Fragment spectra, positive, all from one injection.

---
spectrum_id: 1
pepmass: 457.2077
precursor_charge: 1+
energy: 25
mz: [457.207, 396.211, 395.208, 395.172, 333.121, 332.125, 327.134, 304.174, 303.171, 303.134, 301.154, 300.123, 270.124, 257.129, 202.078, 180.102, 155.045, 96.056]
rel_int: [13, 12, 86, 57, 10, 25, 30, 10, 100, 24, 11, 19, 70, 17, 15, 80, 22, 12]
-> Tentative formulas, best first: C23H29N4O6+ (score 0.76, explains 94%). If right, neutral C23H28N4O6, [M+H]+. Assuming C23H29N4O6+: fragments: 395.208 C22H27N4O3+, 395.172 C21H23N4O4+, 332.125 C16H18N3O5+, 327.134 C18H19N2O4+, 303.171 C17H23N2O3+, 303.134 C16H19N2O4+, 301.154 C17H21N2O3+, 300.123 C17H18NO4+, 270.124 C15H16N3O2+, 257.129 C15H17N2O2+, 180.102 C10H14NO2+, 155.045 C6H7N2O3+, 96.056 C4H6N3+. Retention 744 s.

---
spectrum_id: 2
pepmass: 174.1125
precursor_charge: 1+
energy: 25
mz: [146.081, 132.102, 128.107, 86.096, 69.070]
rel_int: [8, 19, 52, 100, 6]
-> Tentatively N-acetyl-l-leucine, CC(=O)NC(CC(C)C)C(=O)O or a related isomer (C8H15NO3, [M+H]+). Likely class: Carboxylic acids and derivatives. Estimated probability 0.63. Retention 757 s.
Possible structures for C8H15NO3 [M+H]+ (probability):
- N-acetyl-l-leucine, CC(=O)NC(CC(C)C)C(=O)O 0.63
- N-Acetyl-allo-isoleucine, CCC(C)C(NC(C)=O)C(=O)O 0.06
- N-acetyl-d-norleucine, CCCCC(NC(C)=O)C(=O)O 0.06
- not listed 0.25
Assigned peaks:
- 69.070 C5H9+ (C3H7NO3 lost)
- 86.096 C5H12N+ (C3H4O3 lost)
- 128.107 C7H14NO+ (CH2O2 lost)
- 132.102 C6H14NO2+ (C2H2O lost)
- 146.081 C6H12NO3+ (C2H4 lost)

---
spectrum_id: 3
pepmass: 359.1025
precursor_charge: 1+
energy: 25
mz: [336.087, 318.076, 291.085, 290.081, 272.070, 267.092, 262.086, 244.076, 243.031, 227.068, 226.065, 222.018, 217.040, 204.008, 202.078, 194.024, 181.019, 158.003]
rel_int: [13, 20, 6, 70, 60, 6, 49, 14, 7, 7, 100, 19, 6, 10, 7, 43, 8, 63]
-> Probably not a sample metabolite as such: iron adduct ion, FeC14H25NO6+. Estimated probability 0.95. Retention 761 s.

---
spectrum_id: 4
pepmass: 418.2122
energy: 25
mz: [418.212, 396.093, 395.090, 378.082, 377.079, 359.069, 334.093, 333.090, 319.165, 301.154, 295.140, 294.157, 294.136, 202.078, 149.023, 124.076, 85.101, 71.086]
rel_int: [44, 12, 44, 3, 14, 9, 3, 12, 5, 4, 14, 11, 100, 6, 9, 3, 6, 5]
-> Fragments with one fitting formula: 85.101 C6H13+, 71.086 C5H11+. The spectrum may be mixed. Retention 763 s.

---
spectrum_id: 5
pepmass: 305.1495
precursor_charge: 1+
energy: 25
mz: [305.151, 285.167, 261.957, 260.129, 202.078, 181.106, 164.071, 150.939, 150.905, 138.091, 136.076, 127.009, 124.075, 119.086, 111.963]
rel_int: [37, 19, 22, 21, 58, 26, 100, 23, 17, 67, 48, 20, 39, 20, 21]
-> Ion formula probably C16H21N2O4+. Estimated probability 0.63. Retention 764 s.
Assigned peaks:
- 119.086 C9H11+ (C7H10N2O4 lost)
- 124.075 C7H10NO+ (C9H11NO3 lost)
- 136.076 C8H10NO+ (C8H11NO3 lost)
- 138.091 C8H12NO+ (C8H9NO3 lost)
- 164.071 C9H10NO2+ (C7H11NO2 lost)
- 260.129 C15H18NO3+ (CH3NO lost)
- 305.151 precursor

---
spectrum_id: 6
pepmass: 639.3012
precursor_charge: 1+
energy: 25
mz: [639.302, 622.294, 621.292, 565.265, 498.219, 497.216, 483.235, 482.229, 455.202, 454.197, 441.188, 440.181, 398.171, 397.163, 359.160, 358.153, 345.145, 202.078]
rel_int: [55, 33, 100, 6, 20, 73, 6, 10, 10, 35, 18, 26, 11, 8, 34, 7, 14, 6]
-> Mass differences fit H2O to 621.292. Tentative formulas, best first: C33H43N4O9+ (score 0.21, explains 88%). Retention 766 s.

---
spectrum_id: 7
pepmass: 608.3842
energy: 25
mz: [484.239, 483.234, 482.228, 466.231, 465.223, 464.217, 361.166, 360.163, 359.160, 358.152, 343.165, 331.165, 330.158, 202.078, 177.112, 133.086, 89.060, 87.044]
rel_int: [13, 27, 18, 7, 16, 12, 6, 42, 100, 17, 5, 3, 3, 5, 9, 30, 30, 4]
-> Ion formula probably C26H58NO14+. Retention 767 s.

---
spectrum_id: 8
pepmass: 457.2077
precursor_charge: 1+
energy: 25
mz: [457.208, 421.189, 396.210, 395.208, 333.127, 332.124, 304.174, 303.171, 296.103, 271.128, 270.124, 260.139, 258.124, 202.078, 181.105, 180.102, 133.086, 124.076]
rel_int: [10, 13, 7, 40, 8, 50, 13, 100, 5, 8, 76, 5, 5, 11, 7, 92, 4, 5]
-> Tentative formulas, best first: C23H29N4O6+ (score 0.63, explains 81%). If right, neutral C23H28N4O6, [M+H]+. Assuming C23H29N4O6+: assigned ions: 395.208 C22H27N4O3+, 332.124 C16H18N3O5+, 303.171 C17H23N2O3+, 296.103 C16H14N3O3+, 270.124 C15H16N3O2+, 260.139 C14H18N3O2+, 258.124 C14H16N3O2+, 180.102 C10H14NO2+, 124.076 C7H10NO+. Retention 768 s.

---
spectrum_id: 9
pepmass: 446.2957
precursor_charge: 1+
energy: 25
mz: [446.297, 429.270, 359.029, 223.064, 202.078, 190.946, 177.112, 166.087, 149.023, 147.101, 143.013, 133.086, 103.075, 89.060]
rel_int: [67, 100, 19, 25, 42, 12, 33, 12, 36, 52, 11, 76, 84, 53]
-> Tentatively nonaethylene glycol monomethyl ether, COCCOCCOCCOCCOCCOCCOCCOCCOCCO (C19H40O10, [M+NH4]+). Estimated probability 0.69. Retention 770 s.
Possible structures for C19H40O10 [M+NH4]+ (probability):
- nonaethylene glycol monomethyl ether, COCCOCCOCCOCCOCCOCCOCCOCCOCCO 0.69
- not listed 0.31
Assigned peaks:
- 89.060 C4H9O2+
- 103.075 C5H11O2+
- 133.086 C6H13O3+
- 147.101 C7H15O3+
- 149.023 C8H5O3+
- 166.087 C9H12NO2+
- 177.112 C8H17O4+
- 429.270 C19H41O10+ (NH3 lost)
- 446.297 precursor

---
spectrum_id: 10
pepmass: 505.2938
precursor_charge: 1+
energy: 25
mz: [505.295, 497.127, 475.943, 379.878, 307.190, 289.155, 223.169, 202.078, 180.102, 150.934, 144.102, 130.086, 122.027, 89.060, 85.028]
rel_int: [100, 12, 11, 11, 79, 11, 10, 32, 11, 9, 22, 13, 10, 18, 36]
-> Fragments with one fitting formula: 144.102 C7H14NO2+, 130.086 C6H12NO2+, 89.060 C4H9O2+, 85.028 C4H5O2+. Commonly read as 89.060 (polyethylene glycol unit), though other structures fit. Tentative formulas, best first: C24H45N2O7S+ (score 0.20, explains 72%). Retention 786 s.

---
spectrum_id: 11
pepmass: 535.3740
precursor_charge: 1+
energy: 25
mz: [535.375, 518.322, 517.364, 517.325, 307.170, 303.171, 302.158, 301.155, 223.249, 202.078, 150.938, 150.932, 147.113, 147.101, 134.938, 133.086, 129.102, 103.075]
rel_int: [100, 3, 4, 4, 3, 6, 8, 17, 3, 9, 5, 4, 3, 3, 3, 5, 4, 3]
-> Mass differences fit H2O to 517.364. Fragments with one fitting formula: 147.113 C6H15N2O2+, 133.086 C6H13O3+, 129.102 C6H13N2O+, 103.075 C5H11O2+. Commonly read as 133.086 (polyethylene glycol unit), though other structures fit. Retention 786 s.

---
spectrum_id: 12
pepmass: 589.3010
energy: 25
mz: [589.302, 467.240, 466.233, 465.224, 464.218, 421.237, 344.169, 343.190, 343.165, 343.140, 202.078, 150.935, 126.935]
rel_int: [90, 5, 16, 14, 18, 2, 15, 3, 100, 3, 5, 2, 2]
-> Tentatively C=CC1=C(C)C(CC2=NC(=Cc3[nH]c(CC4NC(=O)C(C)=C4CC)c(C)c3CCC(=O)O)C(CCC(=O)O)=C2C)NC1=O (C33H40N4O6, [M+H]+). Likely class: Tetrapyrroles and derivatives. Estimated probability 0.59. Retention 788 s.
Possible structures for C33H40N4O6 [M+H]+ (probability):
- C=CC1=C(C)C(CC2=NC(=Cc3[nH]c(CC4NC(=O)C(C)=C4CC)c(C)c3CCC(=O)O)C(CCC(=O)O)=C2C)NC1=O 0.59
- not listed 0.41
Assigned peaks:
- 343.165 C19H23N2O4+
- 464.218 C26H30N3O5+ (C7H11NO lost)
- 465.224 C26H31N3O5+•
- 466.233 C26H32N3O5+ (C7H9NO lost)
- 589.302 precursor

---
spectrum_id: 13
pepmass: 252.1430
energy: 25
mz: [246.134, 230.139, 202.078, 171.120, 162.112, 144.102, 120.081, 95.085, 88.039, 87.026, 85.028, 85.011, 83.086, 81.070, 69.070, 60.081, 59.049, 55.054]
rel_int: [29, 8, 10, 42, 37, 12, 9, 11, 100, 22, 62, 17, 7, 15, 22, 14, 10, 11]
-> Fragments with one fitting formula: 162.112 C7H16NO3+, 144.102 C7H14NO2+, 120.081 C8H10N+, 95.085 C7H11+, 88.039 C3H6NO2+, 83.086 C6H11+, 81.070 C6H9+, 69.070 C5H9+, 60.081 C3H10N+, 59.049 C3H7O+, 55.054 C4H7+. Retention 789 s.

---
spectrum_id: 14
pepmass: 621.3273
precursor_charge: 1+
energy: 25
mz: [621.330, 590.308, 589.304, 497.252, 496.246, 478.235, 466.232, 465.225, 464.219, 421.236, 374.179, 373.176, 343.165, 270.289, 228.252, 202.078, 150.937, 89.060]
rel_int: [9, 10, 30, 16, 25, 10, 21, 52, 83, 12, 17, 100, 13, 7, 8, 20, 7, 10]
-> Fragments with one fitting formula: 89.060 C4H9O2+. Tentative formulas, best first: C34H45N4O7+ (score 0.09, explains 82%). Retention 789 s.

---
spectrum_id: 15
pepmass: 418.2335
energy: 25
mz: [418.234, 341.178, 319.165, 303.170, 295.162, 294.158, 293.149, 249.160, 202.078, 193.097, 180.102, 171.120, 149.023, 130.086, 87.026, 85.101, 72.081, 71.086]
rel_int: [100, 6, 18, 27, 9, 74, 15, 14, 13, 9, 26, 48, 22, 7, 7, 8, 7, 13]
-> Fragments with one fitting formula: 130.086 C6H12NO2+, 85.101 C6H13+, 72.081 C4H10N+, 71.086 C5H11+. Retention 789 s.

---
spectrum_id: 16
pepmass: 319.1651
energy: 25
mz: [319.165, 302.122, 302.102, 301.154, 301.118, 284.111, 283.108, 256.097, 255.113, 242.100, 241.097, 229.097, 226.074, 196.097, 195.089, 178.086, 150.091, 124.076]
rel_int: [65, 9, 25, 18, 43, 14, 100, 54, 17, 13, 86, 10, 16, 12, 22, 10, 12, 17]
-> Ion formula probably C17H23N2O4+. The call may need more than this one scan. Estimated probability 0.63. The spectrum may be mixed. Retention 794 s.
Assigned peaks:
- 124.076 C7H10NO+ (C10H13NO3 lost)
- 150.091 C9H12NO+ (C8H11NO3 lost)
- 178.086 C10H12NO2+ (C7H11NO2 lost)
- 195.089 C10H13NO3+•
- 196.097 C10H14NO3+ (C7H9NO lost)
- 229.097 C13H13N2O2+ (C4H10O2 lost)
- 241.097 C14H13N2O2+ (C3H10O2 lost)
- 255.113 C15H15N2O2+ (C2H8O2 lost)
- 256.097 C15H14NO3+ (C2H9NO lost)
- 301.154 C17H21N2O3+ (H2O lost)
- 319.165 precursor

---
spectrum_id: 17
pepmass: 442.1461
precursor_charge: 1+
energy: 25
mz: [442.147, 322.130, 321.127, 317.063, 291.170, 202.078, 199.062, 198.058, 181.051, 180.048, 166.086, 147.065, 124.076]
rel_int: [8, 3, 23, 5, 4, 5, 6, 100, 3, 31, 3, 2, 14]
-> Tentative formulas, best first: C19H28N3O5S2+ (score 0.76, explains 89%). If right, neutral C19H27N3O5S2, [M+H]+. Assuming C19H28N3O5S2+: fragment formulas: 321.127 C16H21N2O3S+, 317.063 C12H17N2O4S2+, 291.170 C16H23N2O3+, 198.058 C9H12NO2S+, 180.048 C9H10NOS+, 124.076 C7H10NO+. Retention 797 s.

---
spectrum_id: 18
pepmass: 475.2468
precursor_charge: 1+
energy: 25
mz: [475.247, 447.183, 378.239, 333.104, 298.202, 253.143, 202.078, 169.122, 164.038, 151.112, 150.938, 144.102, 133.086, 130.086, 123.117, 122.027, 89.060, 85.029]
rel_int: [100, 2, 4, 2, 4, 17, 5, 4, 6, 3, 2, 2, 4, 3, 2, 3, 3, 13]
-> Tentative formulas, best first: C22H39N2O7S+ (score 0.68, explains 79%). Assuming C22H39N2O7S+: peaks explained: 298.202 C16H28NO4+, 253.143 C14H21O4+, 169.122 C10H17O2+, 164.038 C5H10NO3S+, 151.112 C10H15O+, 144.102 C7H14NO2+, 133.086 C6H13O3+, 130.086 C6H12NO2+, 123.117 C9H15+, 122.027 C3H8NO2S+, 89.060 C4H9O2+, 85.029 C4H5O2+. Retention 797 s.

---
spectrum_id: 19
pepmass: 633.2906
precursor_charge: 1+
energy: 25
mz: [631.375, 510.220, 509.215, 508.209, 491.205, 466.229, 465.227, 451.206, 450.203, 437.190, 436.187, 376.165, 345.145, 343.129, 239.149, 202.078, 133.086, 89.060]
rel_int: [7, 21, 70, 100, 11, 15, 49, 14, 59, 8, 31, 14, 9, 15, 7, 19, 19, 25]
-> Ion formula probably C34H41N4O8+. Estimated probability 0.59. Retention 806 s.
Assigned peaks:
- 239.149 C10H23O6+
- 343.129 C18H19N2O5+
- 345.145 C18H21N2O5+
- 376.165 C22H22N3O3+
- 436.187 C24H26N3O5+ (C10H15NO3 lost)
- 450.203 C25H28N3O5+ (C9H13NO3 lost)

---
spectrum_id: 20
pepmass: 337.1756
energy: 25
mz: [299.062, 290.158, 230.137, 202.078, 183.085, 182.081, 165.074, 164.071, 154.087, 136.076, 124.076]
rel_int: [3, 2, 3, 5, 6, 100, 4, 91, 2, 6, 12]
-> Tentative formulas, best first: C17H25N2O5+ (score 0.84, explains 68%). If right, neutral C17H24N2O5, [M+H]+. Assuming C17H25N2O5+: main product ions: 182.081 C9H12NO3+, 164.071 C9H10NO2+, 136.076 C8H10NO+, 124.076 C7H10NO+. Retention 807 s.

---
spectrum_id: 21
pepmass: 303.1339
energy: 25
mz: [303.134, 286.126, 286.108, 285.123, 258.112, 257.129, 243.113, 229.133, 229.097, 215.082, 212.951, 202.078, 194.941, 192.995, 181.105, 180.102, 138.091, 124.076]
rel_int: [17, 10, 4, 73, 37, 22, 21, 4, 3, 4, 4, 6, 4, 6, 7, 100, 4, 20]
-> C16H19N2O4+; most likely C16H18N2O4 as [M+H]+. No structure assigned. Estimated probability 0.87. The spectrum may be mixed. Retention 808 s.
Assigned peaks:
- 124.076 C7H10NO+ (C9H9NO3 lost)
- 138.091 C8H12NO+ (C8H7NO3 lost)
- 180.102 C10H14NO2+ (C6H5NO2 lost)
- 229.133 C14H17N2O+ (C2H2O3 lost)
- 243.113 C14H15N2O2+ (C2H4O2 lost)
- 257.129 C15H17N2O2+ (CH2O2 lost)
- 258.112 C15H16NO3+ (CH3NO lost)
- 285.123 C16H17N2O3+ (H2O lost)
- 286.108 C16H16NO4+ (NH3 lost)
- 303.134 precursor

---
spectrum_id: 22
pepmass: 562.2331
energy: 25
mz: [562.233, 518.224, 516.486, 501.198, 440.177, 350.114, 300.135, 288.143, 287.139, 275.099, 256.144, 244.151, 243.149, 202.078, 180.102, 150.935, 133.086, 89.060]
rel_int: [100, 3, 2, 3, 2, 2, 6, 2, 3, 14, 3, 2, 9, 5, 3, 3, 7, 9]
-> Fragments with one fitting formula: 133.086 C6H13O3+, 89.060 C4H9O2+. Commonly read as 133.086 (polyethylene glycol unit), 89.060 (polyethylene glycol unit), though other structures fit. Retention 808 s.

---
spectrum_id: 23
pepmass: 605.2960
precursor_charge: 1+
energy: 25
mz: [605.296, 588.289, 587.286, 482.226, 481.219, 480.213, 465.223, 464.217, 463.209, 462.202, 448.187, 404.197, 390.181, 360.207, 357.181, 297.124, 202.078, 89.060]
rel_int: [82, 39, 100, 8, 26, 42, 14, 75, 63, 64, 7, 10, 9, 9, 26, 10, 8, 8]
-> C33H41N4O7+; most likely C33H40N4O7 as [M+H]+. No structure assigned. Likely class: Tetrapyrroles and derivatives. Estimated probability 0.82. Retention 812 s.
Assigned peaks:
- 297.124 C17H17N2O3+
- 357.181 C20H25N2O4+
- 360.207 C23H26N3O+
- 390.181 C23H24N3O3+
- 404.197 C24H26N3O3+
- 448.187 C25H26N3O5+ (C8H15NO2 lost)
- 462.202 C26H28N3O5+ (C7H13NO2 lost)
- 463.209 C26H29N3O5+•
- 464.217 C26H30N3O5+ (C7H11NO2 lost)
- 480.213 C26H30N3O6+ (C7H11NO lost)
- 481.219 C26H31N3O6+•
- 587.286 C33H39N4O6+ (H2O lost)
- 605.296 precursor

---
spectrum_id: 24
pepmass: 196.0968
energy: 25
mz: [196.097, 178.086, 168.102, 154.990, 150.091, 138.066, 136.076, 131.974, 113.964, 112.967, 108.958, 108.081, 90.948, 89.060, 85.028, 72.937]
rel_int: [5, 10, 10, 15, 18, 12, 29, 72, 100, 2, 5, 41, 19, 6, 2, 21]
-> Ion formula probably C10H14NO3+. The call may need more than this one scan. Much of the strong signal is not assigned to this ion. The spectrum may be mixed. Retention 817 s.

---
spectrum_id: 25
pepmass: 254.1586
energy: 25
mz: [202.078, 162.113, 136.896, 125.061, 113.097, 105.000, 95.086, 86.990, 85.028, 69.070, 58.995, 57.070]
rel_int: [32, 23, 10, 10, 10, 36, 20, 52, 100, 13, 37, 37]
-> Fragments with one fitting formula: 162.113 C7H16NO3+, 95.086 C7H11+, 69.070 C5H9+, 57.070 C4H9+. Retention 818 s.

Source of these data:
Organism: Homo sapiens
Instrument: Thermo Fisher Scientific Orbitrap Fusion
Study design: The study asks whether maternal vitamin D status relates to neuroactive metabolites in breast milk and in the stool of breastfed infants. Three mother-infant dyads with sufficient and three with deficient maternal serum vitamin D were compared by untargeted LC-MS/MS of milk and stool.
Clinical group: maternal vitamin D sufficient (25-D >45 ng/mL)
Material: infant stool
Extract: methanol
Sample metadata: vitamin d status: High; chromatography: Reversed phase; Phenomenex Luna C18 (100 mm x 1 mm, 3-micron, 100 angstrom Pore)
Title: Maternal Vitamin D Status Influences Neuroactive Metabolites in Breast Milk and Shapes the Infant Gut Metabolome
